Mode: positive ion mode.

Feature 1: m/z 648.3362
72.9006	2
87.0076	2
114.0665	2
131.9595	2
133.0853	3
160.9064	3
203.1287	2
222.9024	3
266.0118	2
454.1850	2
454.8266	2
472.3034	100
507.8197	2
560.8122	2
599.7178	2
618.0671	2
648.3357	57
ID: Mass differences fit C6H8O6 to 472.3034. Formula candidates: C32H51NNaO11+ (48% of fragment height). Collision energy 15.

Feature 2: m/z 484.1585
264.1363	6	C16H19NNaO+
308.1260	100	C17H19NNaO3+ (C6H8O6 lost)
308.1931	3
484.1579	50	C23H27NNaO9+ (precursor)
ID: Ion formula probably C23H27NNaO9+. (p = 0.66). Collision energy 15.

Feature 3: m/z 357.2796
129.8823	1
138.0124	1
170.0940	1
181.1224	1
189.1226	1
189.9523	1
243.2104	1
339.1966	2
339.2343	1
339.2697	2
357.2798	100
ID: Ion formula probably C24H37O2+. Collision energy 10.

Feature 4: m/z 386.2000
160.0606	31	C6H10NO4+
164.0374	5	C5H10NO3S+
178.2278	3
186.0759	3
223.1694	6	C14H23O2+ (C5H9NO3S lost)
279.1412	3
298.1832	2
308.1671	6
322.1837	9	C18H28NO2S+ (CH2O2 + H2O lost)
363.0500	6
368.0672	2
368.1890	100	C19H30NO4S+ (H2O lost)
386.2000	42	C19H32NO5S+ (precursor)
ID: Ion formula probably C19H32NO5S+. (p = 0.65). Collision energy 10.

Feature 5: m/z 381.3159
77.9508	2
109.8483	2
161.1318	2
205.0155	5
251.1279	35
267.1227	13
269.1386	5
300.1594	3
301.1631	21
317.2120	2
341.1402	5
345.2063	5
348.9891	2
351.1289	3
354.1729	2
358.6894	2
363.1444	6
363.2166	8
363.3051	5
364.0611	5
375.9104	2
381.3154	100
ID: Ion formula probably C27H41O+. This scan alone may not settle the call. Collision energy 10.

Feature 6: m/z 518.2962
69.0332	2
83.0852	3
85.0281	100	C4H5O2+
97.0281	4	C5H5O2+
97.1008	4
113.0230	3
141.0179	4	C6H5O4+
157.0493	7	C7H9O4+
159.0285	4
163.1478	3
181.1584	9	C12H21O+
199.1691	4	C12H23O2+
243.0498	9	C10H11O7+
261.0603	14	C10H13O8+
283.1902	41	C16H27O4+
320.1338	3
342.2638	22	C19H36NO4+ (C6H8O6 lost)
459.2226	2
518.2961	40	C25H44NO10+ (precursor)
ID: Ion formula probably C25H44NO10+. (p = 0.65). Collision energy 30.

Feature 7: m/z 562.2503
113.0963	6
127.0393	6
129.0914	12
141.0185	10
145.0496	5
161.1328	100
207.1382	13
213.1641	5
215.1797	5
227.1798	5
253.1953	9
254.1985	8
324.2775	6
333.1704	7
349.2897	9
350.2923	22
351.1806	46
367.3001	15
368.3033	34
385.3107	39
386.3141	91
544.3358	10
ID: Likely formula C25H36O13 ([M+NH4]+, ion C25H40NO13+). Much of the strong signal is not assigned to this ion. Collision energy 25.

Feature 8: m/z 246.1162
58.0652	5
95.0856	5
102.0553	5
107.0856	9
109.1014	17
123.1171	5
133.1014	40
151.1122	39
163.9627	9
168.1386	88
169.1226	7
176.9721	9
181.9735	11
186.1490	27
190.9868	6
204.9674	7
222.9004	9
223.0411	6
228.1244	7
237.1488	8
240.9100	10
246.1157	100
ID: Formula candidates: C11H20NO3S+ (61% of fragment height). The first would be C11H19NO3S as [M+H]+. Under C11H20NO3S+: fragment formulas: 186.1490 C10H20NO2+, 169.1226 C10H17O2+, 168.1386 C10H18NO+, 151.1122 C10H15O+, 133.1014 C10H13+, 123.1171 C9H15+, 109.1014 C8H13+, 107.0856 C8H11+, 102.0553 C4H8NO2+, 95.0856 C7H11+, 58.0652 C3H8N+. Collision energy 15.

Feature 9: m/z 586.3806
89.0600	4
133.0862	6	C6H13O3+
177.1124	2
199.1331	100	C11H19O3+
243.1595	6	C13H23O4+
331.2118	5
ID: Likely formula C27H52O12 ([M+NH4]+, ion C27H56NO12+). (p = 0.78). Collision energy 20.

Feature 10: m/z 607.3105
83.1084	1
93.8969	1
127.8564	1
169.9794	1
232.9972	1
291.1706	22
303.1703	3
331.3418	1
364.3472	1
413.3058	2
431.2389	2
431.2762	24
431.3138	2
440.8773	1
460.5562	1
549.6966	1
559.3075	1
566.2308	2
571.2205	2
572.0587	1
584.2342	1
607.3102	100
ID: Ion formula probably C30H48NaO11+. This scan alone may not settle the call. Collision energy 10.

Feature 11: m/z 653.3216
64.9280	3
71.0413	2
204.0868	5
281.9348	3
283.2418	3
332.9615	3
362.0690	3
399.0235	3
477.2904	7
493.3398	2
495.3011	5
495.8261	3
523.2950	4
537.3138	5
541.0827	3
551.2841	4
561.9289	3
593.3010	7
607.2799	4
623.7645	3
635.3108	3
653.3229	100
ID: Mass differences fit H2O to 635.3108, C2H6O to 607.2799, C2H4O2 to 593.3010, C6H8O6 to 477.2904. Collision energy 15.

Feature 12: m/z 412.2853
76.0392	3	C2H6NO2+
109.1014	1	C8H13+
114.0660	1
158.0810	3	C7H12NO3+
159.1168	1	C12H15+
199.1479	1	C15H19+
213.1632	2	C16H21+ (C10H17NO3 lost)
227.1791	1	C17H23+ (C9H15NO3 lost)
236.1723	2
237.1464	13
252.1293	1
255.2101	2
279.1039	4
309.2574	1	C23H33+ (C3H5NO3 lost)
319.2418	6	C24H31+ (C2H7NO3 lost)
332.2223	17	C20H30NO3+ (C6H8 lost)
337.2528	22	C24H33O+ (C2H5NO2 lost)
370.1464	4
389.1651	1
394.1576	2
394.2052	1
412.2841	100	C26H38NO3+ (precursor)
ID: Likely formula C26H37NO3 ([M+H]+, ion C26H38NO3+). (p = 0.72). Collision energy 15.

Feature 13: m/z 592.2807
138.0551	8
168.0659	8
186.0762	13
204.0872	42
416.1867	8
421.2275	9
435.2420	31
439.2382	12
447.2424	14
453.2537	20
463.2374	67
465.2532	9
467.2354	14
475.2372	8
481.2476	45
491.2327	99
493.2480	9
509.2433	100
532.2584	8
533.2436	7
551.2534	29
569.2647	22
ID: Mass differences fit C5H7NO3 to 463.2374. Low-mass fragments fit 168.0659 C8H10NO3+, 138.0551 C7H8NO2+. Collision energy 25.

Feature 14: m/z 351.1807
60.0809	4
69.0337	4	C4H5O+
85.0287	25	C4H5O2+
86.0320	5
127.0393	8	C6H7O3+
161.1328	100	C12H17+ (C7H10O6 lost)
162.1361	13
207.1386	2
291.1594	5	C17H23O4+ (C2H4O2 lost)
292.1629	27
333.1698	3
351.1811	12	C19H27O6+ (precursor)
ID: Ion formula probably C19H27O6+. (p = 0.65). Collision energy 20.

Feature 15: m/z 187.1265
83.0857	6	C6H11+ (C3H8N2S lost)
88.0218	58	C3H6NS+ (C6H13N lost)
100.9670	2
101.9648	5
105.0481	3	C3H9N2S+ (C6H10 lost)
114.9715	3
118.9673	2
119.9754	25
131.0856	4
141.9834	3
142.0685	3	C7H12NS+ (C2H7N lost)
142.9912	2
144.9571	1
145.1013	6
145.9545	5
158.9880	1
159.1170	4
163.9404	8
163.9649	8
187.1265	100	C9H19N2S+ (precursor)
ID: Ion formula probably C9H19N2S+. The call may need more than this one scan. (p = 0.67). Collision energy 15.
Candidates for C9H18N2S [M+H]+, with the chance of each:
  34% 3-cyclohexyl-1,1-dimethylthiourea, CN(C)C(=S)NC1CCCCC1
  66% none of these

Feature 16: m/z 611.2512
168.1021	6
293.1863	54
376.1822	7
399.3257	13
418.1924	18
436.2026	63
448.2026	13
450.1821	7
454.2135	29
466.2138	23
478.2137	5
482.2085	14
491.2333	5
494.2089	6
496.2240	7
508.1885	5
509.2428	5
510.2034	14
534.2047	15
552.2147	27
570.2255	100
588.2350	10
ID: Mass differences fit C5H7NO3 to 482.2085. Low-mass fragments fit 168.1021 C9H14NO2+. Collision energy 20.

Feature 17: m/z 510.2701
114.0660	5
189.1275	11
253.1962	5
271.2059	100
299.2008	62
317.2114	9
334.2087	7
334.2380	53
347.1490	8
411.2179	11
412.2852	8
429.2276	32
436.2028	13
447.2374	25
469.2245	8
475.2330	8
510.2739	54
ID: Mass differences fit C6H8O6 to 334.2380. Formula candidates: C26H40NO9+ (75% of fragment height). Under C26H40NO9+: main product ions: 475.2330 C26H35O8+, 447.2374 C25H35O7+, 429.2276 C25H33O6+, 411.2179 C25H31O5+, 347.1490 C19H23O6+, 334.2380 C20H32NO3+, 317.2114 C20H29O3+, 299.2008 C20H27O2+, 271.2059 C19H27O+, 253.1962 C19H25+, 189.1275 C13H17O+. Collision energy 15.

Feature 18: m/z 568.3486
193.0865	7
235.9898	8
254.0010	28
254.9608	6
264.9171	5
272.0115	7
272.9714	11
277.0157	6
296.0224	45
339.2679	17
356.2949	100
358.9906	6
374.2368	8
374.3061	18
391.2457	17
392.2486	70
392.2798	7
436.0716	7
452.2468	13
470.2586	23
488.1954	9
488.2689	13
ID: Ion formula C30H50NO9+; adduct and structure open. This scan alone may not settle the call. Collision energy 25.

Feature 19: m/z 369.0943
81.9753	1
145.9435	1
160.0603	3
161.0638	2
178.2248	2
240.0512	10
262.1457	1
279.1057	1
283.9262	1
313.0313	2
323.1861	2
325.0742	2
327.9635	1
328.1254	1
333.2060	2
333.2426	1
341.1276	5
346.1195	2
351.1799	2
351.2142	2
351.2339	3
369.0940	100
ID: Mass differences fit C4H8 to 313.0313, C5H7NO3 to 240.0512. Collision energy 10.

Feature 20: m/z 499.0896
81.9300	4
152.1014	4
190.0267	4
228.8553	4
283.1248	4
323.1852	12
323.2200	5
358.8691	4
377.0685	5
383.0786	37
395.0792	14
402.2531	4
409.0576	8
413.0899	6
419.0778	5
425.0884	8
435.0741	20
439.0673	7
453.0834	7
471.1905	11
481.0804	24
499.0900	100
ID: Mass differences fit H2O to 481.0804, CH2O2 to 453.0834, CH2O2 + H2O to 435.0741, C2H2O3 to 425.0884. Collision energy 10.

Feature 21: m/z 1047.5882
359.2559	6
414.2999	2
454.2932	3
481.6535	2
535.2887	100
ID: Ion formula probably C54H88NaO18+. Much of the strong signal is not assigned to this ion. Collision energy 10.

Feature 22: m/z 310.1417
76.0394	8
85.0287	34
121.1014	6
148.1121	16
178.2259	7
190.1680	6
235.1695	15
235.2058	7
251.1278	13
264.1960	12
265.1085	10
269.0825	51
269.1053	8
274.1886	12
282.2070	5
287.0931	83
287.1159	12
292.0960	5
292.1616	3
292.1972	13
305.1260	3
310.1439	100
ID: Low-mass fragments fit 148.1121 C10H14N+, 121.1014 C9H13+, 85.0287 C4H5O2+, 76.0394 C2H6NO2+. Collision energy 15.

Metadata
Source given for the study: Homo sapiens
Title: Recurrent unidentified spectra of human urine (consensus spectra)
